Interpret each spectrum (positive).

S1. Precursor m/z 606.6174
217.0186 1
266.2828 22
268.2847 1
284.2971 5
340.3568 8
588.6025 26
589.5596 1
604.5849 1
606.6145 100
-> The ion is C40H80NO2+. Another ion of the same compound would help confirm this. Elutes at 8.7 min.

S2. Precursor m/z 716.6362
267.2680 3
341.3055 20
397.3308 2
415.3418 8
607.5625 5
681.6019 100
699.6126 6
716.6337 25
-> [M+NH4]+ of C42H82O7; a weak lead is CCCCCCCCCCCCCCCCCC(=O)OCC(O)COCC(CO)OC(=O)CCCCCCCCCCCCCCCCC or something close to it. Likely class: Glycerolipids. (p = 0.53). Elutes at 8.5 min.
Peak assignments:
  m/z 716.6337 C42H86NO7+ (precursor)
  m/z 699.6126 C42H83O7+ (NH3 lost)
  m/z 681.6019 C42H81O6+ (H2O + NH3 lost)
  m/z 607.5625 C39H75O4+
  m/z 415.3418 C24H47O5+
  m/z 341.3055 C21H41O3+
Candidates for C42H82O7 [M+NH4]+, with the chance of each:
  CCCCCCCCCCCCCCCCCC(=O)OCC(O)COCC(O)COC(=O)CCCCCCCCCCCCCCCCC: 12%
  CCCCCCCCCCCCCCCCCC(=O)OCC(COCC(O)CO)OC(=O)CCCCCCCCCCCCCCCCC: 7%
  CCCCCCCCCCCCCCCCCC(=O)OC(CO)COCC(CO)OC(=O)CCCCCCCCCCCCCCCCC: 6%
  CCCCCCCCCCCCCCCCCC(=O)OCC(O)COCC(CO)OC(=O)CCCCCCCCCCCCCCCCC: 4%
  CCCCCCCCCCCCCCCCCC(=O)OCC(COC(=O)CCCCCCCCCCCCCCCCC)OCC(O)CO (in silico): 3%
  not listed: 68%

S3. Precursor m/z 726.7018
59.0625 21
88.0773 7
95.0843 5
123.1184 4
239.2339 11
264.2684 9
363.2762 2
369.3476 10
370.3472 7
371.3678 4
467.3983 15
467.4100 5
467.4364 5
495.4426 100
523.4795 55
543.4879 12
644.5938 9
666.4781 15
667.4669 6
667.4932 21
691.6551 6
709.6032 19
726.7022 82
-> Ion formula probably C49H90NO2+. What was isolated is the M+2 isotope of that ion. Elutes at 8.8 min.

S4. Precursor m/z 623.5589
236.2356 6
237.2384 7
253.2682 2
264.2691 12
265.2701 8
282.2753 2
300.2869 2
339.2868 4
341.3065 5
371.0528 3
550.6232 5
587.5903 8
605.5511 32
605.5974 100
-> The ion is C39H75O5+. Much of the strong signal is not assigned to this ion. Elutes at 8.7 min.

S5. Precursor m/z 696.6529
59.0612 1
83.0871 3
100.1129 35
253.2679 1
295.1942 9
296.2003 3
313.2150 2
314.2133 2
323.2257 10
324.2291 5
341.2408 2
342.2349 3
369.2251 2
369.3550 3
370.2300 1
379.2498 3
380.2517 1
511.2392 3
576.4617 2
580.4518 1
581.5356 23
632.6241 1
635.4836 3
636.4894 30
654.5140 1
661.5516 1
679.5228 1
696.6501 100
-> Ion formula probably C43H86NO5+. (p = 0.64). Elutes at 8.5 min.
Peak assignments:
  m/z 696.6501 C43H86NO5+ (precursor)
  m/z 324.2291 C19H32O4+•
  m/z 100.1129 C6H14N+
Candidates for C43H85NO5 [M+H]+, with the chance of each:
  CC(C)CCC(COC(=O)CCCCCCCC(CCCCCCCC(=O)OCC(CCC(C)C)C(C)C)OCCCCN(C)C)C(C)C: 12%
  CCCCCCCCCCCCCCCCCC(=O)OCC(COCCN(CC)CC)OC(=O)CCCCCCCCCCCCCCC (in silico): 4%
  not listed: 84%

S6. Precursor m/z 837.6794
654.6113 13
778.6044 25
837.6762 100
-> Likely the lipid SM 42:1;O2 (C47H95N2O6P, [M+Na]+). (p = 0.83). Elutes at 8.8 min.
Peak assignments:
  m/z 837.6762 C47H95N2NaO6P+ (precursor)
  m/z 778.6044 C44H86NNaO6P+ (C3H9N lost)

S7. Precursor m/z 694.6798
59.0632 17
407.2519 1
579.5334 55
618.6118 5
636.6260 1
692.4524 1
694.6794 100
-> Likely inorganic or metal-containing ion. (p = 0.80). Elutes at 8.7 min.

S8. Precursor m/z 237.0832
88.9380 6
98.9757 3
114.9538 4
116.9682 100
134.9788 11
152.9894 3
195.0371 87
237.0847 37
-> Reads as calcium adduct ion (CaC8H21O3S+). (p = 0.93). Elutes at 8.9 min.

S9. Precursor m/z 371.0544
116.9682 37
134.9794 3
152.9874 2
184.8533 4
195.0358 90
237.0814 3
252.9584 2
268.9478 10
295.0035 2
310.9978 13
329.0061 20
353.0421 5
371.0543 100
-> Likely metal adduct ion. (p = 0.78). Elutes at 8.9 min.

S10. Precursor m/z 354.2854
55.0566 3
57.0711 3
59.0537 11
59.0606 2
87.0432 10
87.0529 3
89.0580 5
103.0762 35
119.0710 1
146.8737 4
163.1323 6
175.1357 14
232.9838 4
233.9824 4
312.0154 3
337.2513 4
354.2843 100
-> Ion formula probably C17H40NO6+. This scan alone may not settle the call. (p = 0.81). Elutes at 8.7 min.
Peak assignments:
  m/z 354.2843 C17H40NO6+ (precursor)
  m/z 175.1357 C12H17N+•
  m/z 163.1323 C8H19O3+
  m/z 103.0762 C5H11O2+
  m/z 87.0432 C4H7O2+

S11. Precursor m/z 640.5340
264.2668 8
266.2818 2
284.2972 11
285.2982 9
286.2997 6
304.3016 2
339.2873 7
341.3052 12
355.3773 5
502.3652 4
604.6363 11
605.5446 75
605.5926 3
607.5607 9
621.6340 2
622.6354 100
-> Likely inorganic or metal-containing ion. This scan alone may not settle the call. (p = 0.78). Elutes at 8.9 min.

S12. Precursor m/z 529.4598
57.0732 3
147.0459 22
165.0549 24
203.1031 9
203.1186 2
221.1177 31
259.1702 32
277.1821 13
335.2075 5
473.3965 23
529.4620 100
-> [M+H]+ of C35H60O3; a weak lead is CCCCCCCCCCCCCCCCCCOC(=O)C=Cc1cc(C(C)(C)C)c(O)c(C(C)(C)C)c1 or something close to it. (p = 0.67). Elutes at 8.4 min.
Peak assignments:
  m/z 529.4620 C35H61O3+ (precursor)
  m/z 473.3965 C31H53O3+ (C4H8 lost)
  m/z 259.1702 C17H23O2+
  m/z 221.1177 C13H17O3+
  m/z 165.0549 C9H9O3+
Candidates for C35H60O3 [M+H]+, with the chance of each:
  CCCCCCCCCCCCCCCCCCOC(=O)C=Cc1cc(C(C)(C)C)c(O)c(C(C)(C)C)c1: 67%
  not listed: 33%

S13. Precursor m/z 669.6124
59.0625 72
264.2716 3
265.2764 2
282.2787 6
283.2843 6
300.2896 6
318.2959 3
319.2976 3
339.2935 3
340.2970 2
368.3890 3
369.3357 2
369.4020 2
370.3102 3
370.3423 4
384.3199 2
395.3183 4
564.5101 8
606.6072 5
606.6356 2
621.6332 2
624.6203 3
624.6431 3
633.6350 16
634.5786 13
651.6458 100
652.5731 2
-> Ion formula probably C40H81N2O5+. Another ion of the same compound would help confirm this. Elutes at 8.7 min.

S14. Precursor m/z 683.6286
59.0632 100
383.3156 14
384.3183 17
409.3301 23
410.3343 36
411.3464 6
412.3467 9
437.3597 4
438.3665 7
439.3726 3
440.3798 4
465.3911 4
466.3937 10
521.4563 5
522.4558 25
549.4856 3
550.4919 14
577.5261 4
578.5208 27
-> The ion is C41H83N2O5+. Another ion of the same compound would help confirm this. Much of the strong signal is not assigned to this ion. Elutes at 8.9 min.

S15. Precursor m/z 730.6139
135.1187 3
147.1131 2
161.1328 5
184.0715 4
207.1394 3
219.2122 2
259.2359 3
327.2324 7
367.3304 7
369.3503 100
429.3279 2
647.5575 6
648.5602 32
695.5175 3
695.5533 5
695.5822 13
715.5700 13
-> Likely the lipid CE 22:6;O (C49H76O3, [M+NH4]+). This scan alone may not settle the call. (p = 0.70). Elutes at 9.2 min.
Peak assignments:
  m/z 648.5602 C48H72+•
  m/z 647.5575 C48H71+ (CH9NO3 lost)
  m/z 369.3503 C27H45+
  m/z 327.2324 C22H31O2+
  m/z 161.1328 C12H17+

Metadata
Species: Homo sapiens
This injection: material: fasted plasma; clinical group: healthy control; method: positive mode QTOF
Data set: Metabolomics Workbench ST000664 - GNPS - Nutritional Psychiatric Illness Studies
